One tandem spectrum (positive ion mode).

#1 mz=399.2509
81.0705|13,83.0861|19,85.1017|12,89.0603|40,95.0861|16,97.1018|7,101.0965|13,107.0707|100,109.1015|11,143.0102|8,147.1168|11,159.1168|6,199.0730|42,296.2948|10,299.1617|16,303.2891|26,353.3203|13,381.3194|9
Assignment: Tentatively Tri(butoxyethyl)phosphate, CCCCOCCOP(=O)(OCCOCCCC)OCCOCCCC or a related isomer (C18H39O7P, [M+H]+). Confidence 0.51. Observed at 352 s.
Chance of each structure for C18H39O7P [M+H]+: Tri(butoxyethyl)phosphate, CCCCOCCOP(=O)(OCCOCCCC)OCCOCCCC (46%); something else (54%)

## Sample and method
Source given for the study: environmental samples
Instrument: Q-Exactive
Preparation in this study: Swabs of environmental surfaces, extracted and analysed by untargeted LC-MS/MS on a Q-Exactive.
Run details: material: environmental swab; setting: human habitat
Dataset: MS Human Habitat Group 2
Repository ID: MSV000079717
